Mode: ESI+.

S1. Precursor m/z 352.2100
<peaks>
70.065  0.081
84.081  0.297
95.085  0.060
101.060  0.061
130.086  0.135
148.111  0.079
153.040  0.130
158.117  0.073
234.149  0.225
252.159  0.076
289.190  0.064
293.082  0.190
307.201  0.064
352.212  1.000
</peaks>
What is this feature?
By mass alone: 158.117 C8H16NO2+, 148.111 C10H14N+, 130.086 C6H12NO2+, 101.060 C5H9O2+, 95.085 C7H11+, 84.081 C5H10N+, 70.065 C4H8N+. Elutes at 2.9 min.

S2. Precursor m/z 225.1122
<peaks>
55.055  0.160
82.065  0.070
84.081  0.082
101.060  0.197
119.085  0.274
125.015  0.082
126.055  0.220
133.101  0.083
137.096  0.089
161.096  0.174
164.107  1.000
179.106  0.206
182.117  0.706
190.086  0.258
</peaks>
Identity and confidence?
Ion formula C12H17O4+; adduct and structure open. A better scan would help confirm this. Much of the strong signal is not assigned to this ion. Elutes at 2.8 min.

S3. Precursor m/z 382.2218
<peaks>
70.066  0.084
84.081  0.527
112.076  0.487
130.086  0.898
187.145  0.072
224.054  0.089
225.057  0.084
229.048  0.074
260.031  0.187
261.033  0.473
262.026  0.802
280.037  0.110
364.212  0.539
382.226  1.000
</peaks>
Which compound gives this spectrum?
Mass differences fit H2O to 364.212. By mass alone: 130.086 C6H12NO2+, 112.076 C6H10NO+, 84.081 C5H10N+, 70.066 C4H8N+. Elutes at 2.9 min.

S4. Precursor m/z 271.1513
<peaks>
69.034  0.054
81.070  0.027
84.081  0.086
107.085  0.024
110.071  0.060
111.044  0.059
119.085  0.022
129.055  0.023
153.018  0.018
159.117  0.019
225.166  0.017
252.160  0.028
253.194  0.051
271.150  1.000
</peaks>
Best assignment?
By mass alone: 159.117 C12H15+, 119.085 C9H11+, 110.071 C5H8N3+, 107.085 C8H11+, 84.081 C5H10N+, 81.070 C6H9+, 69.034 C4H5O+. Elutes at 2.8 min.

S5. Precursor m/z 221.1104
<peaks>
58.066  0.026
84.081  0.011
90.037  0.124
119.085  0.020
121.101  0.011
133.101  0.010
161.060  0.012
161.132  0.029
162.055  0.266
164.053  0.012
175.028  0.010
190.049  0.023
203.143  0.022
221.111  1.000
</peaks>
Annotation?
Ion formula C12H17N2S+; adduct and structure open. Elutes at 2.8 min.

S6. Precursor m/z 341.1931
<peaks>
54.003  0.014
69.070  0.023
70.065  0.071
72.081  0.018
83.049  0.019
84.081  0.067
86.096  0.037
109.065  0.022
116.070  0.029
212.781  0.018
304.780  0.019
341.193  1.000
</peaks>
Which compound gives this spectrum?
By mass alone: 116.070 C5H10NO2+, 109.065 C7H9O+, 86.096 C5H12N+, 84.081 C5H10N+, 83.049 C5H7O+, 72.081 C4H10N+, 70.065 C4H8N+, 69.070 C5H9+. Elutes at 2.8 min.

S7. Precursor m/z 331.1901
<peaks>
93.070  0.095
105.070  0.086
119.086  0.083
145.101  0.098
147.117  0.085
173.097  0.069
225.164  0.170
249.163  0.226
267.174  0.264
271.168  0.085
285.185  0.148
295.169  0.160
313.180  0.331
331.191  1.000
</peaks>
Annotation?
Mass differences fit H2O to 313.180, 2 H2O to 295.169, CH2O2 to 285.185, CH2O2 + H2O to 267.174. By mass alone: 147.117 C11H15+, 145.101 C11H13+, 119.086 C9H11+, 105.070 C8H9+, 93.070 C7H9+. Elutes at 2.8 min.

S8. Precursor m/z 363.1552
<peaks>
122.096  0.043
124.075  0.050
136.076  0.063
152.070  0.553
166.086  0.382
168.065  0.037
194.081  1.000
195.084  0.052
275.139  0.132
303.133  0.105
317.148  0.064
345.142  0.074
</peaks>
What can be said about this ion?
Tentative composition C18H28KO5+. Another ion of the same compound would help confirm this. Much of the strong signal is not assigned to this ion. Elutes at 2.9 min.

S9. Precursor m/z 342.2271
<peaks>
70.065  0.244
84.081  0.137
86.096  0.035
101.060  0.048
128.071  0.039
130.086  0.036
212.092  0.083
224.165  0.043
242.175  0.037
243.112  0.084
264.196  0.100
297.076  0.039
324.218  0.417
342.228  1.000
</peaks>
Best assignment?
Ion formula C18H32NO5+; adduct and structure open. Confidence 0.98. Elutes at 2.9 min.
Peak assignments: 70.065: C4H8N+; 84.081: C5H10N+; 86.096: C5H12N+; 101.060: C5H9O2+; 128.071: C6H10NO2+; 130.086: C6H12NO2+; 212.092: C10H14NO4+; 224.165: C13H22NO2+; 242.175: C13H24NO3+; 264.196: C16H26NO2+ (C2H6O3 lost); 342.228: C18H32NO5+ precursor

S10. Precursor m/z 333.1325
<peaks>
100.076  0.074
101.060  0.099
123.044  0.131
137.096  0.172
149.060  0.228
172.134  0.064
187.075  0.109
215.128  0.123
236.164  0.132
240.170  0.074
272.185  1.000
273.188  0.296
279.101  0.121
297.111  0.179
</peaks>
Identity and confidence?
Ion C18H21O6+, likely [M+H]+ of C18H20O6; structure open. Elutes at 2.7 min.

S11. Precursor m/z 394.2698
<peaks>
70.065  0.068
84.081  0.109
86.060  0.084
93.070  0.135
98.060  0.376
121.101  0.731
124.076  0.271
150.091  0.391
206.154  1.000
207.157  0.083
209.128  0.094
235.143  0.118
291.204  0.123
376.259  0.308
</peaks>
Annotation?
Tentative composition C21H36N3O4+. Confidence 0.80. Elutes at 2.8 min.
Peak assignments: 70.065: C4H8N+; 84.081: C5H10N+; 86.060: C4H8NO+; 93.070: C7H9+; 98.060: C5H8NO+; 121.101: C9H13+; 124.076: C7H10NO+; 150.091: C9H12NO+; 206.154: C13H20NO+; 209.128: C11H17N2O2+; 376.259: C21H34N3O3+ (H2O lost)

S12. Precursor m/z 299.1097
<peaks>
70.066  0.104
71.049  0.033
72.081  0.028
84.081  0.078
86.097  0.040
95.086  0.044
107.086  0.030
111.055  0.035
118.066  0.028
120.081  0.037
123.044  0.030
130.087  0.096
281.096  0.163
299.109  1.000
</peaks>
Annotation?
By mass alone: 123.044 C7H7O2+, 120.081 C8H10N+, 111.055 C5H7N2O+, 107.086 C8H11+, 95.086 C7H11+, 86.097 C5H12N+, 84.081 C5H10N+, 72.081 C4H10N+, 71.049 C4H7O+, 70.066 C4H8N+. Elutes at 2.8 min.

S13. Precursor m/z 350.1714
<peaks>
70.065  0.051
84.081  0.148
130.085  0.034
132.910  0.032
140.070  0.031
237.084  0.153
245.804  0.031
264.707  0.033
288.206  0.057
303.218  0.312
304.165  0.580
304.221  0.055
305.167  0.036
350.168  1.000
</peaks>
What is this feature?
Mass differences fit CH2O2 to 304.165. By mass alone: 140.070 C7H10NO2+, 84.081 C5H10N+, 70.065 C4H8N+. Elutes at 2.8 min.

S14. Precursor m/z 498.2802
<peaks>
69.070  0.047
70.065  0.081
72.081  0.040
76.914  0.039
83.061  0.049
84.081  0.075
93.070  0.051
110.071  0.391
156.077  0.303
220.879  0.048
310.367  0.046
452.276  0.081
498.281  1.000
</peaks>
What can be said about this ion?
Tentative composition C24H40N3O8+. A better scan would help confirm this. Confidence 0.76. Elutes at 2.7 min.
Peak assignments: 69.070: C5H9+; 70.065: C4H8N+; 72.081: C4H10N+; 83.061: C4H7N2+; 84.081: C5H10N+; 93.070: C7H9+; 110.071: C5H8N3+; 156.077: C6H10N3O2+; 452.276: C23H38N3O6+ (CH2O2 lost); 498.281: C24H40N3O8+ precursor

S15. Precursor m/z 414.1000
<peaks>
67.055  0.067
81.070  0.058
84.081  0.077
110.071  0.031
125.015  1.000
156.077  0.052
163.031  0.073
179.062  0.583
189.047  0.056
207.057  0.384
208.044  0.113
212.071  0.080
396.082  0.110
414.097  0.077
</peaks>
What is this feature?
By mass alone: 84.081 C5H10N+, 81.070 C6H9+, 67.055 C5H7+. Formula candidates: C24H17ClN3O2+ 0.36. Elutes at 2.8 min.

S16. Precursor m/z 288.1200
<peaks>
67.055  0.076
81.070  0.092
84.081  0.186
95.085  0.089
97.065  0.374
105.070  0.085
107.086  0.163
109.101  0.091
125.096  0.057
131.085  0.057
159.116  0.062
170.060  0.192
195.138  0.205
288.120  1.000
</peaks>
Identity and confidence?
Tentative composition C14H19NNaO4+. A better scan would help confirm this. Confidence 0.73. Elutes at 2.9 min.
Ranked candidates for C14H19NO4 [M+Na]+: (4-nitrophenyl) octanoate, CCCCCCCC(=O)Oc1ccc([N+](=O)[O-])cc1 (18%); CNC(=O)CC(C(=O)O)c1ccc(OC(C)C)cc1 (4%); not listed (78%)
Peak assignments: 67.055: C5H7+; 81.070: C6H9+; 84.081: C5H10N+; 95.085: C7H11+; 97.065: C6H9O+; 105.070: C8H9+; 107.086: C8H11+; 109.101: C8H13+; 125.096: C8H13O+; 131.085: C10H11+; 159.116: C12H15+; 170.060: C11H8NO+; 195.138: C12H19O2+ (C2NNaO2 lost); 288.120: C14H19NNaO4+ precursor

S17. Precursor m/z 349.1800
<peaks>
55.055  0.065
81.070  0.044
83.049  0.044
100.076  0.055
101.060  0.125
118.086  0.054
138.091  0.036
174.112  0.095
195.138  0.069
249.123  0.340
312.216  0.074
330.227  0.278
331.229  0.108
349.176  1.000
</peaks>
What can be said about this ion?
By mass alone: 174.112 C8H16NO3+, 138.091 C8H12NO+, 118.086 C5H12NO2+, 101.060 C5H9O2+, 100.076 C5H10NO+, 83.049 C5H7O+, 81.070 C6H9+, 55.055 C4H7+. Elutes at 2.7 min.

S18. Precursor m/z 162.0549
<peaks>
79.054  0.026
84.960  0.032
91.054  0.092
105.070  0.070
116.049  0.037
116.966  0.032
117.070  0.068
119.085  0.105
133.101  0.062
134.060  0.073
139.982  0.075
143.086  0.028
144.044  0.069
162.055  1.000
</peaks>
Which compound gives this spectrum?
Tentative composition C9H8NO2+. A better scan would help confirm this. Elutes at 2.8 min.

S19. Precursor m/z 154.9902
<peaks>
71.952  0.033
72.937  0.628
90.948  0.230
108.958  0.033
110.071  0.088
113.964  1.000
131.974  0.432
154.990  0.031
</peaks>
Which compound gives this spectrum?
Likely inorganic or metal-containing ion. Confidence 0.80. Elutes at 2.8 min.

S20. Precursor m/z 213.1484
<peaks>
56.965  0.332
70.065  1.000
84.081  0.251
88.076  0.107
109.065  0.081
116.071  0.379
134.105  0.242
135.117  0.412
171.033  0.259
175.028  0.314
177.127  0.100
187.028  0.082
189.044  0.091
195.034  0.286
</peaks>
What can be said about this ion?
By mass alone: 135.117 C10H15+, 109.065 C7H9O+. Elutes at 2.7 min.

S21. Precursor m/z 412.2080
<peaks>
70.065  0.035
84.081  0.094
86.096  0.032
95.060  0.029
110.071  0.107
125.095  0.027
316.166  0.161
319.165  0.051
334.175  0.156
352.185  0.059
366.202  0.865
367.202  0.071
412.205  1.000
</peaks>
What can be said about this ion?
Mass differences fit CH2O2 to 366.202. By mass alone: 110.071 C5H8N3+, 84.081 C5H10N+. Formula candidates: C19H30N3O7+ 0.44. Elutes at 2.9 min.

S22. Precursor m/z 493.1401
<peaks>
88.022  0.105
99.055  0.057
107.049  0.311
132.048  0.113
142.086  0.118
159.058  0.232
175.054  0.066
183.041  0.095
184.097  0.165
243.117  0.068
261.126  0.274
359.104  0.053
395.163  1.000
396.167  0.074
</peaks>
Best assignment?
Ion C19H30N2O9PS+, likely [M+H]+ of C19H29N2O9PS; structure open. Confidence 0.90. Elutes at 2.8 min.
Ranked candidates for C19H29N2O9PS [M+H]+: CC(C)(COP(=O)(O)O)C(O)C(=O)NCCC(=O)NCCSC(=O)Cc1ccc(O)cc1 (in silico) (19%); not listed (81%)
Peak assignments: 88.022: C3H6NS+; 99.055: C4H7N2O+; 107.049: C7H7O+; 132.048: C5H10NOS+; 142.086: C7H12NO2+; 159.058: C6H11N2OS+; 183.041: C5H12O5P+; 184.097: C9H14NO3+; 261.126: C11H21N2O3S+; 359.104: C11H24N2O7PS+; 395.163: C19H27N2O5S+ (H3PO4 lost)

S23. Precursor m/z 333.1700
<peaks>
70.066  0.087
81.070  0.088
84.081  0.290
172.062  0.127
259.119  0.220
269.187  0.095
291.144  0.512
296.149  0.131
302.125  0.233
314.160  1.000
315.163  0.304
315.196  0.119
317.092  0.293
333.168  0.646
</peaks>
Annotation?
By mass alone: 84.081 C5H10N+, 81.070 C6H9+, 70.066 C4H8N+. Elutes at 2.9 min.

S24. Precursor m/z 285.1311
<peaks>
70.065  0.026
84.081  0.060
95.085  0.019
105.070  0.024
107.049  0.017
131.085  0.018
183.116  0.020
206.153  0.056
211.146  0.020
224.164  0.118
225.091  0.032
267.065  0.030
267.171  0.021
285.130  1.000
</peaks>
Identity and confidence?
By mass alone: 107.049 C7H7O+, 105.070 C8H9+, 95.085 C7H11+, 84.081 C5H10N+, 70.065 C4H8N+. Elutes at 2.9 min.

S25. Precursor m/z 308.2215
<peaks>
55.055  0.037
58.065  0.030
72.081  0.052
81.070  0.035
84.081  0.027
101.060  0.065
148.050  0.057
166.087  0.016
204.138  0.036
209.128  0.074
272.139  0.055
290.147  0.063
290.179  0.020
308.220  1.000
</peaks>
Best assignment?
By mass alone: 101.060 C5H9O2+, 84.081 C5H10N+, 81.070 C6H9+, 72.081 C4H10N+, 58.065 C3H8N+, 55.055 C4H7+. Elutes at 2.8 min.

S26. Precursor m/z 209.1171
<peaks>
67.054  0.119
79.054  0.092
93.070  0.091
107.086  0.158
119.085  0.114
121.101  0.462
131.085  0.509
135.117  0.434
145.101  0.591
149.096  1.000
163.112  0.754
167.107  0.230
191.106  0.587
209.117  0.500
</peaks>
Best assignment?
[M+H-H2O]+ of C12H18O4; a weak lead is 12-hydroxyjasmonic acid, O=C(O)CC1CCC(=O)C1CC=CCCO or something close to it. Confidence 0.63. Elutes at 2.7 min.
Ranked candidates for C12H18O4 [M+H-H2O]+: 12-hydroxyjasmonic acid, O=C(O)CC1CCC(=O)C1CC=CCCO (22%); 4'-hydroxyjasmonic acid, CC(O)C=CCC1C(=O)CCC1CC(=O)O (6%); not listed (72%)
Peak assignments: 67.054: C5H7+; 79.054: C6H7+; 93.070: C7H9+; 107.086: C8H11+; 119.085: C9H11+ (C3H6O3 lost); 121.101: C9H13+ (C3H4O3 lost); 131.085: C10H11+ (C2H6O3 lost); 135.117: C10H15+ (C2H2O3 lost); 145.101: C11H13+ (CH2O2 + H2O lost); 149.096: C10H13O+ (C2H4O2 lost); 163.112: C11H15O+ (CH2O2 lost); 167.107: C10H15O2+ (C2H2O lost); 191.106: C12H15O2+ (H2O lost); 209.117: C12H17O3+ precursor

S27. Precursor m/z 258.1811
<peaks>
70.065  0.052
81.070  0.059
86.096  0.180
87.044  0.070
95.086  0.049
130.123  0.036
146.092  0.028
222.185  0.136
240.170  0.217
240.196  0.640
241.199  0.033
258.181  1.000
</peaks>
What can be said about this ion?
Mass differences fit H2O to 240.170. By mass alone: 130.123 C7H16NO+, 95.086 C7H11+, 87.044 C4H7O2+, 86.096 C5H12N+, 81.070 C6H9+, 70.065 C4H8N+. Elutes at 2.7 min.

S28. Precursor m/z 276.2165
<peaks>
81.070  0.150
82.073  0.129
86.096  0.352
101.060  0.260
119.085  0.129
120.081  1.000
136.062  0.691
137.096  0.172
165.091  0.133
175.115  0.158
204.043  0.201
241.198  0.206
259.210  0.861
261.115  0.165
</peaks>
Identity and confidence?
Ion formula C14H30NO4+; adduct and structure open. A better scan would help confirm this. Elutes at 2.7 min.

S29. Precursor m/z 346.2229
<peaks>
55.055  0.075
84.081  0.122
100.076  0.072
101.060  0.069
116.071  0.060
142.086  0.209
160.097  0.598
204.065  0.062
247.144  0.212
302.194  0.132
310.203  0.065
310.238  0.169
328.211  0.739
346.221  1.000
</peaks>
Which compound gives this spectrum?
Tentative composition C17H32NO6+. A better scan would help confirm this. Confidence 0.70. Elutes at 2.8 min.
Peak assignments: 55.055: C4H7+; 84.081: C5H10N+; 100.076: C5H10NO+; 101.060: C5H9O2+; 116.071: C5H10NO2+; 142.086: C7H12NO2+; 160.097: C7H14NO3+; 328.211: C17H30NO5+ (H2O lost); 346.221: C17H32NO6+ precursor

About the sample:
Organism: Mus musculus
MS platform: Q Exactive
Preparation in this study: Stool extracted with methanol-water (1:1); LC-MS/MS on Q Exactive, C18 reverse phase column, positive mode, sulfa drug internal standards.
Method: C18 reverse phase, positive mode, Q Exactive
Time: surgery
Strain: C57BL/6N
Sleep: ad libitum
Latitude and longitude as deposited: 42.06 N, 87.67 W
Material: stool
Treatment: BBS (control)
Extract: methanol-water (1:1)
Project: ONR Primary - Stool
Tags: sleep, GNPS, ONR, Stool, Metabolomics
Accession: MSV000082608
